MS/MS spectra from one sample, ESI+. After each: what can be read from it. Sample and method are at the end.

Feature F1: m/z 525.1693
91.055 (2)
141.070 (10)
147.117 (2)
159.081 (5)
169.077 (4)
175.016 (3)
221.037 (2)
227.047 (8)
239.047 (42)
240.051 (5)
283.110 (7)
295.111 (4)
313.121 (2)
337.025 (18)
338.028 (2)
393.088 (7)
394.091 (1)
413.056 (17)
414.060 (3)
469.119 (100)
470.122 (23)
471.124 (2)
Candidate ion formulas, none certain: C27H29N2O7S+ 0.12. Fragments with one fitting formula: 141.070 C11H9+. Eluted at 21.4 min.

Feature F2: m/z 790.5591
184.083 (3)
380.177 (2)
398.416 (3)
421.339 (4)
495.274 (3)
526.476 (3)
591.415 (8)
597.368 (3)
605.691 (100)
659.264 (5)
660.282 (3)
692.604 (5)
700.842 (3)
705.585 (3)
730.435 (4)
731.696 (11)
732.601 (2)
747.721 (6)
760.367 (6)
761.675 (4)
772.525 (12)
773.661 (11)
Ion formula probably C42H81NO10P+. Some main peaks are unassigned, so the spectrum may be mixed. Eluted at 21.6 min.

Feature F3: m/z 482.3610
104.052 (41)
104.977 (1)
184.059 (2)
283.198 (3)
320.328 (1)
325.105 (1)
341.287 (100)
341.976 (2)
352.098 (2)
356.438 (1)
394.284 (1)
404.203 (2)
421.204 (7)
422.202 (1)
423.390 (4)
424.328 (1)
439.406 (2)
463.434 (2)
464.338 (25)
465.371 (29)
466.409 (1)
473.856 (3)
Ion formula C24H53NO6P+; adduct and structure open. This scan alone may not settle the call. Eluted at 21.8 min.

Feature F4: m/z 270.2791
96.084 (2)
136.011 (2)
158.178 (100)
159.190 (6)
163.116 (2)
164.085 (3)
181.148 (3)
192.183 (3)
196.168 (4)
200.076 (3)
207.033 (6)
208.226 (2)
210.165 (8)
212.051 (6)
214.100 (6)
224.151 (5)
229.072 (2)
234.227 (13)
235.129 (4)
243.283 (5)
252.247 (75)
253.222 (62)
Ion formula C17H36NO+; adduct and structure open. This scan alone may not settle the call. Eluted at 21.8 min.

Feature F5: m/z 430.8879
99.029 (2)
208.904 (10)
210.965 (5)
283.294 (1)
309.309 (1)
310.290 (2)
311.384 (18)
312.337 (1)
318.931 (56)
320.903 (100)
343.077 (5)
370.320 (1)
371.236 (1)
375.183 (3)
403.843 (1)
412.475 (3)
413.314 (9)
Reads as inorganic or metal-containing ion. Confidence 0.80. Eluted at 21.8 min.

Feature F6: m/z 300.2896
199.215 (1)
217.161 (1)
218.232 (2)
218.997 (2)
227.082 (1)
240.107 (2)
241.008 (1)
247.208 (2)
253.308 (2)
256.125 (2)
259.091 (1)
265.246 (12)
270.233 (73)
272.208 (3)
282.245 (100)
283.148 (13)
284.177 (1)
Ion formula C18H38NO2+; adduct and structure open. Some main peaks are unassigned, so the spectrum may be mixed. Eluted at 21.9 min.

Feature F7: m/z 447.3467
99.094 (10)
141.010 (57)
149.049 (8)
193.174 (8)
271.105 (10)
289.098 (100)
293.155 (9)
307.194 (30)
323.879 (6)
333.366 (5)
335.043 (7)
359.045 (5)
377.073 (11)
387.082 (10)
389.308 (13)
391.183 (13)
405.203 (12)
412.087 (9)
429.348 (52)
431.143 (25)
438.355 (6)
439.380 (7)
Ion formula probably C28H47O4+. Some main peaks are unassigned, so the spectrum may be mixed. Eluted at 22.1 min.

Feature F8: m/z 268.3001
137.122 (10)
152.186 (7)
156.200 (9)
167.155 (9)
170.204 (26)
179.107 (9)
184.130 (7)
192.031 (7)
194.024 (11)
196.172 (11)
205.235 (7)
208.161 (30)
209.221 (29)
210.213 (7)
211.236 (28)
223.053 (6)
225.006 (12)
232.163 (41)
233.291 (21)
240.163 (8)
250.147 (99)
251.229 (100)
Ion formula probably C18H38N+. Eluted at 22.1 min.

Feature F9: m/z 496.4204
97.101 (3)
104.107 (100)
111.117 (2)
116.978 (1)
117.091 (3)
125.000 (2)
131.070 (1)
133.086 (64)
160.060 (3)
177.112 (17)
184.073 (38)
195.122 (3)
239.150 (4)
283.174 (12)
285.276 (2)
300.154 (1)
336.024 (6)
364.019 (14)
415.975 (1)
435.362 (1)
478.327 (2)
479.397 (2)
Fragments with one fitting formula: 133.086 C6H13O3+, 104.107 C5H14NO+. Commonly read as 133.086 (polyethylene glycol unit), 104.107 (choline), though other structures fit. Eluted at 22.1 min.

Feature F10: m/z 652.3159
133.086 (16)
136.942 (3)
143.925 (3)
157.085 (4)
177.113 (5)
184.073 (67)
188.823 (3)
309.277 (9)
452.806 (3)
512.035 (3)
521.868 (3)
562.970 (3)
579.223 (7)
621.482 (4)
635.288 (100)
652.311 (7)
Candidate ion formulas, none certain: C27H51NNaO15+ 0.78; C40H43N3NaO4+ 0.10. If right, neutral C27H51NO15, [M+Na]+. Assuming C27H51NNaO15+: fragment formulas: 635.288 C27H48NaO15+, 579.223 C23H40NaO15+, 309.277 C18H38NaO2+, 133.086 C6H13O3+. Neutral losses: NH3 to 635.288. Eluted at 22.3 min.

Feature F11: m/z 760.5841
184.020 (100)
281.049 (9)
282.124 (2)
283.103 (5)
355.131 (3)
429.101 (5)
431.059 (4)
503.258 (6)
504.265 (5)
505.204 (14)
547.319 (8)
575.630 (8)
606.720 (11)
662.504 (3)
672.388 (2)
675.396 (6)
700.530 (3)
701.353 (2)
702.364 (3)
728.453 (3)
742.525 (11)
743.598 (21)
Ion formula probably C42H83NO8P+. Eluted at 22.4 min.

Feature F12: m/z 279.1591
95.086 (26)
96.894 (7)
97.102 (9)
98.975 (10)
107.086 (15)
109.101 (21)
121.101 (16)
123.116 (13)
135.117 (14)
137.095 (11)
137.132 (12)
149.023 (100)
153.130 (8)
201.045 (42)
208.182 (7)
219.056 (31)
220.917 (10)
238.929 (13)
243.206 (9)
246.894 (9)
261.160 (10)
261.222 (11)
Fragments: 149.023 C8H5O3+, 135.117 C10H15+, 121.101 C9H13+, 109.101 C8H13+, 107.086 C8H11+, 95.086 C7H11+. Likely formula C16H22O4 ([M+H]+, ion C16H23O4+). Likely class: Benzene and substituted derivatives. Confidence 0.97. Eluted at 22.4 min.
Possible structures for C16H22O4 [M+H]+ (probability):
  Dibutyl phthalate, CCCCOC(=O)c1ccccc1C(=O)OCCCC, p=30%
  Diisobutyl phthalate, CC(C)COC(=O)c1ccccc1C(=O)OCC(C)C, p=7%
  something else, p=63%

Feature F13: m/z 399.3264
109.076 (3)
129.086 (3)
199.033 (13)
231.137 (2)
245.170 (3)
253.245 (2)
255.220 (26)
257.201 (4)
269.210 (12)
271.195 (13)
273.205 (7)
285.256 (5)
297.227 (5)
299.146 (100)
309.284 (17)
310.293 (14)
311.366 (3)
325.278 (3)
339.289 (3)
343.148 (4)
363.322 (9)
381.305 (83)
Ion formula probably C27H43O2+. This scan alone may not settle the call. Some main peaks are unassigned, so the spectrum may be mixed. Eluted at 22.5 min.

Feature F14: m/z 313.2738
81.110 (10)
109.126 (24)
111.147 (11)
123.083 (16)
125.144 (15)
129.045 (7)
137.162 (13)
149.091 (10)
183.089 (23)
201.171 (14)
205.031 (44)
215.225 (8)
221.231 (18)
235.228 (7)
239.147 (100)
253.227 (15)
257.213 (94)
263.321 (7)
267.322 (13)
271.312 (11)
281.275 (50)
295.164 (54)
Ion formula C19H37O3+; adduct and structure open. This scan alone may not settle the call. Eluted at 22.5 min.

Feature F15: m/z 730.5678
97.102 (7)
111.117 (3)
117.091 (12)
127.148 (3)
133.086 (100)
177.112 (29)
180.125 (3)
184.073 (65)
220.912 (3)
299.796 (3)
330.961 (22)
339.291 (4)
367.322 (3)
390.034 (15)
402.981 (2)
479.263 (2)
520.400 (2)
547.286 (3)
Fragments with one fitting formula: 133.086 C6H13O3+, 117.091 C6H13O2+, 97.102 C7H13+. Commonly read as 133.086 (polyethylene glycol unit), though other structures fit. Eluted at 22.5 min.

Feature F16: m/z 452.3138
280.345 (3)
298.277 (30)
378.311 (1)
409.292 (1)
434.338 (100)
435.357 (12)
Ion formula C22H47NO6P+; adduct and structure open. This scan alone may not settle the call. Some main peaks are unassigned, so the spectrum may be mixed. Eluted at 22.6 min.

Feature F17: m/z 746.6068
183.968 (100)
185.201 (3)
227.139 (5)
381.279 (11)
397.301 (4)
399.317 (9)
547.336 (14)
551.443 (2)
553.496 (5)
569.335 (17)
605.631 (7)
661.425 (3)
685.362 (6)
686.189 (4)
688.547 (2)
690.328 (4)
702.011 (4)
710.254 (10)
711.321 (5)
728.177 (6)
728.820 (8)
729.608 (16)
Ion formula probably C42H85NO7P+. This scan alone may not settle the call. Some main peaks are unassigned, so the spectrum may be mixed. Eluted at 22.7 min.

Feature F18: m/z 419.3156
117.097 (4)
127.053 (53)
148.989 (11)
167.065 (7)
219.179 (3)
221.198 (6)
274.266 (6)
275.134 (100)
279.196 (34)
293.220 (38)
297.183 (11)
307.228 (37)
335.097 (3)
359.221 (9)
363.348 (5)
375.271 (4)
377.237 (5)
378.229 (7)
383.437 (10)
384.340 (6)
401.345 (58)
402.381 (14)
Ion formula probably C26H43O4+. Some main peaks are unassigned, so the spectrum may be mixed. Eluted at 22.8 min.

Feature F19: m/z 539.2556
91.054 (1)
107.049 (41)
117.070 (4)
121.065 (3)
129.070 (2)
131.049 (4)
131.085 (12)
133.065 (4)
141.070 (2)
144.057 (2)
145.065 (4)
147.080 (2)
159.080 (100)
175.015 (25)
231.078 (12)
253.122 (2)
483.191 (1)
Candidate ion formulas, none certain: C31H40O6P+ 0.46. Fragments with one fitting formula: 131.085 C10H11+, 107.049 C7H7O+. Eluted at 22.9 min.

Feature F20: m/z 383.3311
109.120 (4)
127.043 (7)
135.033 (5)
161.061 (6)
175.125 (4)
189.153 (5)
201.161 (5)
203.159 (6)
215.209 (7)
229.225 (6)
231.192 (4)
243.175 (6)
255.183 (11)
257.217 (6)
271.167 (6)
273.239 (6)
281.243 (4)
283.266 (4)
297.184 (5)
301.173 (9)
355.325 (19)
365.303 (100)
Ion formula C27H43O+; adduct and structure open. This scan alone may not settle the call. Some main peaks are unassigned, so the spectrum may be mixed. Eluted at 22.9 min.

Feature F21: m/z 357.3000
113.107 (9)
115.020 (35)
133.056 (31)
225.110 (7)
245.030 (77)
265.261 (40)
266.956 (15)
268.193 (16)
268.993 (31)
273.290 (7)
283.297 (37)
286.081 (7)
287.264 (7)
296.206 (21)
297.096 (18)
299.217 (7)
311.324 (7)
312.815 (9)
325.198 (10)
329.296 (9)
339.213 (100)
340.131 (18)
Ion formula C21H41O4+; adduct and structure open. This scan alone may not settle the call. Some main peaks are unassigned, so the spectrum may be mixed. Eluted at 23.1 min.

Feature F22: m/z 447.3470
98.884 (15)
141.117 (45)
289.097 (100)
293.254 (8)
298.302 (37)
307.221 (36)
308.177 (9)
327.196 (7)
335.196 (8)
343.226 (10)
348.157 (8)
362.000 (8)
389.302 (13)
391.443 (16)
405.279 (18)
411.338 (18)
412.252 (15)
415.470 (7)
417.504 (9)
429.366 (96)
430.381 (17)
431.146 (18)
Ion formula probably C28H47O4+. Some main peaks are unassigned, so the spectrum may be mixed. Eluted at 23.1 min.

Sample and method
Species: Homo sapiens
Instrument: LTQ Orbitrap Velos
Method: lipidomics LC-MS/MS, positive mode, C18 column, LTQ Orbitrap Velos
Material: cultured lung cells, lipid extract
Strain: Calu-3
Treatment: mock infection
Extract: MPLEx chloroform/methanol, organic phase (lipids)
Time: 12 h
Project: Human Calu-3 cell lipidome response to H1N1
Tags: omics, lipidomics, H7N9
